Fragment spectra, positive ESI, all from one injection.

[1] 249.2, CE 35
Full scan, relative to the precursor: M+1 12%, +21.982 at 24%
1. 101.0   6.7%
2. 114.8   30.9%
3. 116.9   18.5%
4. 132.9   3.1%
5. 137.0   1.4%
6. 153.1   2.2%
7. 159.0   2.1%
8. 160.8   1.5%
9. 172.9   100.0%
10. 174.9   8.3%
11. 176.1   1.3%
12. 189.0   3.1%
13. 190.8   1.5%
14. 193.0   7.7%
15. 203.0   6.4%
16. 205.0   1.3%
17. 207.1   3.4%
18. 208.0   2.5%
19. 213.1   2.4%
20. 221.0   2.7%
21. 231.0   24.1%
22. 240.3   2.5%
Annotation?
Ion formula probably C13H29O4+. This spectrum alone may not be enough to confirm it. Eluted at 64.7 min.

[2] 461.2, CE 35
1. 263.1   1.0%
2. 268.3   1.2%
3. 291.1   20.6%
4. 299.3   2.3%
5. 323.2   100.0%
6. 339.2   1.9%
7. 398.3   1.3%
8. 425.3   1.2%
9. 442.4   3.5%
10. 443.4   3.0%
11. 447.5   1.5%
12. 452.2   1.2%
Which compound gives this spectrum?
Ion formula probably C25H26NaO7+. This spectrum alone may not be enough to confirm it. Eluted at 64.8 min.

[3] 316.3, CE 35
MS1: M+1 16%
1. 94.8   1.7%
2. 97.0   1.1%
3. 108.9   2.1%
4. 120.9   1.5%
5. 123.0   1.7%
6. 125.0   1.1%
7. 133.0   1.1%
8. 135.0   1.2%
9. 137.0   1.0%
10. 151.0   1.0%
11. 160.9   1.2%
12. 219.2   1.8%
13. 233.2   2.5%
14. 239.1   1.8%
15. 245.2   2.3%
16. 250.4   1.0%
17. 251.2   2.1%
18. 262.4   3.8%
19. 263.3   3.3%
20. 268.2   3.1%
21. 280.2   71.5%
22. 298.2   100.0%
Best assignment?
Ion formula probably C18H38NO3+. This spectrum alone may not be enough to confirm it. Eluted at 64.8 min.

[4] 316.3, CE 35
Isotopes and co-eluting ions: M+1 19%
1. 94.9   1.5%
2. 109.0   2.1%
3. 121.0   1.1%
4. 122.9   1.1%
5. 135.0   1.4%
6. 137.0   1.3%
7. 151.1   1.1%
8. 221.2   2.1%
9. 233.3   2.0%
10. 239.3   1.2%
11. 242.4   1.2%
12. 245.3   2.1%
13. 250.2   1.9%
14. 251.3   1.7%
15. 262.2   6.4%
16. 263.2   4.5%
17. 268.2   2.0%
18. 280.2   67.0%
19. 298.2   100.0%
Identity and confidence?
Ion formula probably C18H38NO3+. This spectrum alone may not be enough to confirm it. Eluted at 64.9 min.

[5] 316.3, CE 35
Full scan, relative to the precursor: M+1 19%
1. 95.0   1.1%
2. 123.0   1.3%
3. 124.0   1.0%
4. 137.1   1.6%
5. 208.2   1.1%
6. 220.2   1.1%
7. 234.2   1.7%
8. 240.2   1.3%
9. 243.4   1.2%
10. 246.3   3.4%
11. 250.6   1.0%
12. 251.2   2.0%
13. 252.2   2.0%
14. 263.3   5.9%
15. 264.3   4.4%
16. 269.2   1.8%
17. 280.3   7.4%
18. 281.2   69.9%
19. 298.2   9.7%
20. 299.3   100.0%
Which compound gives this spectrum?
Ion formula probably C18H38NO3+. This spectrum alone may not be enough to confirm it. Eluted at 64.9 min.

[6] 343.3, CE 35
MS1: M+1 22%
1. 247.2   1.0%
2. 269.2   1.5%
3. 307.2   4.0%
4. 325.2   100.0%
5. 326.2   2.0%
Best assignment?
Ion formula probably C20H39O2S+. This spectrum alone may not be enough to confirm it. Eluted at 64.9 min.

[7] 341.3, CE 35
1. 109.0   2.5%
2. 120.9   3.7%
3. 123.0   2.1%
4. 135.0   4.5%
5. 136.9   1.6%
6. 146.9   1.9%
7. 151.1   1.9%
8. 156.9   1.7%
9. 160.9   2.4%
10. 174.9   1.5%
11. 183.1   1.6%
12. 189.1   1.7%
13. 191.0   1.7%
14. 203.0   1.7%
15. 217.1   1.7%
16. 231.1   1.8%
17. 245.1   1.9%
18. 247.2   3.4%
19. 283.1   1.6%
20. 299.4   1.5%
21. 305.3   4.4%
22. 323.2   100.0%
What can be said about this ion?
Ion formula probably C23H33O2+. This spectrum alone may not be enough to confirm it. Eluted at 64.9 min.

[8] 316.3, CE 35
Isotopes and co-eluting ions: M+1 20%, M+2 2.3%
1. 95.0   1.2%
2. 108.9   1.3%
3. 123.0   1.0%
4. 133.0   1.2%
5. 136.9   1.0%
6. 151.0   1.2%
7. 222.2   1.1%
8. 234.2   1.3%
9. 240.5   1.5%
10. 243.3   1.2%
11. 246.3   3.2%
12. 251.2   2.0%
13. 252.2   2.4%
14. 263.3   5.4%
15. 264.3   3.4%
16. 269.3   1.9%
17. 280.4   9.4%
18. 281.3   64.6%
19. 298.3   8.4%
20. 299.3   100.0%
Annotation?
Ion formula probably C18H38NO3+. This spectrum alone may not be enough to confirm it. (p = 0.84). Eluted at 65.0 min.
Structure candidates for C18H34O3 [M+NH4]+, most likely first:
- 10-Oxooctadecanoic acid, CCCCCCCCC(=O)CCCCCCCCC(=O)O (19%)
- FA 18:1+1O, CCCCCCCCC1OC1CCCCCCCC(=O)O (17%)
- not listed (64%)

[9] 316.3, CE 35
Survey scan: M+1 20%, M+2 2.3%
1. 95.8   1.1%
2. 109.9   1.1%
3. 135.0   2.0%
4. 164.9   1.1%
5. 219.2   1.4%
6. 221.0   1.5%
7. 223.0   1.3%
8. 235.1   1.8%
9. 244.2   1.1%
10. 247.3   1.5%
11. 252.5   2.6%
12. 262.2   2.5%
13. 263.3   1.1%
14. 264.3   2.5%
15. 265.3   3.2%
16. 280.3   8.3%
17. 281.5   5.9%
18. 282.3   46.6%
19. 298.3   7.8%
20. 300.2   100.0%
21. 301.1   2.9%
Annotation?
Ion formula probably C18H38NO3+. This spectrum alone may not be enough to confirm it. Eluted at 65.0 min.

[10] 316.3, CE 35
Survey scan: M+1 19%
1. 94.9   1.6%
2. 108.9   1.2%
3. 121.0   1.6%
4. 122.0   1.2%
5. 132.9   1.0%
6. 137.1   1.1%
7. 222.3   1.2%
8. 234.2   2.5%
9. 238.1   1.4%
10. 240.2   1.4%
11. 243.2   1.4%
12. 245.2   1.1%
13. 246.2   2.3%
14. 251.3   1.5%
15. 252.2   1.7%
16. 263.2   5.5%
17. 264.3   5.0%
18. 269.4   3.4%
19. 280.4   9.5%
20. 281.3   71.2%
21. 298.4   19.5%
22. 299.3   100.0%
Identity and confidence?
Ion formula probably C18H38NO3+. This spectrum alone may not be enough to confirm it. Eluted at 65.0 min.

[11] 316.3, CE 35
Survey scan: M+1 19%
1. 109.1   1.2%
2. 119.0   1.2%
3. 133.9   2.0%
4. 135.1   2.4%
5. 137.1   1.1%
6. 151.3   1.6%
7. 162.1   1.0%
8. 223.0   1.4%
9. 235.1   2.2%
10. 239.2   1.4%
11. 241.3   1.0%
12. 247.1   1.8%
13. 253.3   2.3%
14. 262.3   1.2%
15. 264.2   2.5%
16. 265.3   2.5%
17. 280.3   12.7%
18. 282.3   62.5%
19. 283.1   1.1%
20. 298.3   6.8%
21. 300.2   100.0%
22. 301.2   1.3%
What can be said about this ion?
Ion formula probably C18H38NO3+. This spectrum alone may not be enough to confirm it. Eluted at 65.0 min.

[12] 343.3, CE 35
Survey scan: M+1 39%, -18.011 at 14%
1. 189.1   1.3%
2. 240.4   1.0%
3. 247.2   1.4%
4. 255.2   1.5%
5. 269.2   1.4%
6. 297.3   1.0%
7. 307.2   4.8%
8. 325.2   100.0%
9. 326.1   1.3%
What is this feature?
Ion formula probably C20H39O2S+. This spectrum alone may not be enough to confirm it. Eluted at 65.0 min.

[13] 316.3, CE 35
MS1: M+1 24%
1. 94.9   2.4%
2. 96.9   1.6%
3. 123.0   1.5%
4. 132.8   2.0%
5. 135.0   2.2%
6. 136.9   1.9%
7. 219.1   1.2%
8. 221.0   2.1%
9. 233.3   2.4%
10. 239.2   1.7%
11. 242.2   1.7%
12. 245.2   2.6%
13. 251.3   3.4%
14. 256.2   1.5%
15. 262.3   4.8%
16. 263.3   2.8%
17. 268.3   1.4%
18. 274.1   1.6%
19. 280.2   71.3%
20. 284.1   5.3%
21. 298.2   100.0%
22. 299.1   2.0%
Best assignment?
Ion formula probably C18H38NO3+. This spectrum alone may not be enough to confirm it. Eluted at 65.3 min.

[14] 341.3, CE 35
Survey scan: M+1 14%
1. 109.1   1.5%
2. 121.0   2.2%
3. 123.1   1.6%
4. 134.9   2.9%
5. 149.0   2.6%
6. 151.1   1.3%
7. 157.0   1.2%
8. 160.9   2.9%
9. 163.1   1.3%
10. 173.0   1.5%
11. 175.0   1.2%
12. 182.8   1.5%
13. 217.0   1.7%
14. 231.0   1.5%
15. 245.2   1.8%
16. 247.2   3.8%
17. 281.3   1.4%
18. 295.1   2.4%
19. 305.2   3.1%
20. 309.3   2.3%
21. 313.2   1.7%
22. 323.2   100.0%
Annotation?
Ion formula probably C23H33O2+. This spectrum alone may not be enough to confirm it. Eluted at 65.3 min.

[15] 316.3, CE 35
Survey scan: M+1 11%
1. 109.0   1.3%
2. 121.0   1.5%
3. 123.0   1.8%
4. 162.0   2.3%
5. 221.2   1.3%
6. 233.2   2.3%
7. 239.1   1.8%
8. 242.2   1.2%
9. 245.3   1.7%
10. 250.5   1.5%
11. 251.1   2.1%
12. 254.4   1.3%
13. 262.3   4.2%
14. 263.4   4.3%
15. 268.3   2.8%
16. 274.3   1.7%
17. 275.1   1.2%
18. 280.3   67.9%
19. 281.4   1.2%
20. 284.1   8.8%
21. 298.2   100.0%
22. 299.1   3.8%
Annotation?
Ion formula probably C18H38NO3+. This spectrum alone may not be enough to confirm it. Eluted at 65.4 min.

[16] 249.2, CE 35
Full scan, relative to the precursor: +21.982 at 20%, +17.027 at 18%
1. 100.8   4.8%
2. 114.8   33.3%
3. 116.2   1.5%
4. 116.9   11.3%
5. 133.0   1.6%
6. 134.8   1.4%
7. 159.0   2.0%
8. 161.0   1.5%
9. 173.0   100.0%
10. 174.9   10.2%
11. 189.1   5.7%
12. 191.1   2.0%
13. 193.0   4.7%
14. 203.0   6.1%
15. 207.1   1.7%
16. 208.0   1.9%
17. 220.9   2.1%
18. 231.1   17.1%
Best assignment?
Ion formula probably C13H29O4+. This spectrum alone may not be enough to confirm it. Eluted at 65.4 min.

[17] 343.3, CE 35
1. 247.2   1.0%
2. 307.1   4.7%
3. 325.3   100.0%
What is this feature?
Ion formula probably C20H39O2S+. This spectrum alone may not be enough to confirm it. Eluted at 65.5 min.

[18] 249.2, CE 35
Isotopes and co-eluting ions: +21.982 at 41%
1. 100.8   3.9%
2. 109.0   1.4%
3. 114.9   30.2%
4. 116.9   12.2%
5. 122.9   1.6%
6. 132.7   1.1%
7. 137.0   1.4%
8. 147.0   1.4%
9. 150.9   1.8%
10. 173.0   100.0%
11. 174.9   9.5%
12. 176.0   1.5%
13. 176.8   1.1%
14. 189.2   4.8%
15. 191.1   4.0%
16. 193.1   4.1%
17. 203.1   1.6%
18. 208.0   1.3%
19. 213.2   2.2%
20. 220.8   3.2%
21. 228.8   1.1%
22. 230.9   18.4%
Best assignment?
Ion formula probably C13H29O4+. This spectrum alone may not be enough to confirm it. Eluted at 65.5 min.

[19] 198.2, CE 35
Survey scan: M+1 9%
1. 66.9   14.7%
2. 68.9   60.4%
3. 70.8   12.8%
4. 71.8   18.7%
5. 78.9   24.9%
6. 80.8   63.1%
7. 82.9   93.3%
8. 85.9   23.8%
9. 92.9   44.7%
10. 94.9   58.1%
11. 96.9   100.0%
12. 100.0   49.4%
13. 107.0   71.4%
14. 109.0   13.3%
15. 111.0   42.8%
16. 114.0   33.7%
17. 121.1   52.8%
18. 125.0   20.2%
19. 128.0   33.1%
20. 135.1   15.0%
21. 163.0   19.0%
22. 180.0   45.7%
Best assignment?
Ion formula probably C12H24NO+. This spectrum alone may not be enough to confirm it. Eluted at 65.7 min.

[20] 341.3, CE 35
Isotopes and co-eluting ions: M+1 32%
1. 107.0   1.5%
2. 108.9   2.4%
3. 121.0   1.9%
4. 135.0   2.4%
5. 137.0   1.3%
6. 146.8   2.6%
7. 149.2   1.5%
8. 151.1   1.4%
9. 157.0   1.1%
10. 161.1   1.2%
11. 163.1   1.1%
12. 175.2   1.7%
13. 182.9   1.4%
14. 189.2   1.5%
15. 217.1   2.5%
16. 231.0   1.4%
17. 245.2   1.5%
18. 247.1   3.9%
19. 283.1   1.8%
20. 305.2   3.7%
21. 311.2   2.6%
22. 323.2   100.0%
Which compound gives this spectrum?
Ion formula probably C23H33O2+. This spectrum alone may not be enough to confirm it. Eluted at 65.7 min.

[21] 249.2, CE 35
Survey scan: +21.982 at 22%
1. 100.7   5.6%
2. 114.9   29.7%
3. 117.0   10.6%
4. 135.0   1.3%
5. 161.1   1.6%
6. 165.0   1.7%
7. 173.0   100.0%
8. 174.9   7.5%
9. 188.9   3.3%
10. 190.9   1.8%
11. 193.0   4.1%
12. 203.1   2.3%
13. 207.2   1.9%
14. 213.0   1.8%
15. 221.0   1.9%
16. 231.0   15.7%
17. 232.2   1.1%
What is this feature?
Ion formula probably C13H29O4+. This spectrum alone may not be enough to confirm it. Eluted at 65.9 min.

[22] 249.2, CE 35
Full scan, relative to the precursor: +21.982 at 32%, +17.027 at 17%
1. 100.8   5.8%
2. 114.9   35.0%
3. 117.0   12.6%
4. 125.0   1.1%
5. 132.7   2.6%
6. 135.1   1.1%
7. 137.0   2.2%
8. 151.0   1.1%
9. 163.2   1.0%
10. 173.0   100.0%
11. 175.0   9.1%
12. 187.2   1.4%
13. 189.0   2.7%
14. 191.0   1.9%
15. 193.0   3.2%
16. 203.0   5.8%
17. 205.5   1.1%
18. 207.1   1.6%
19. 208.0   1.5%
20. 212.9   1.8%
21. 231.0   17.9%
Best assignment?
Ion formula probably C13H29O4+. This spectrum alone may not be enough to confirm it. Eluted at 66.0 min.

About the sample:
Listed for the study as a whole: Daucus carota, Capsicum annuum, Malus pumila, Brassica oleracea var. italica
MS platform: LTQ-FT (Thermo Fisher Scientific)
Run details: isolate: KDRI2022_SE62_KP003; organism: Daucus carota; tissue: root
Project: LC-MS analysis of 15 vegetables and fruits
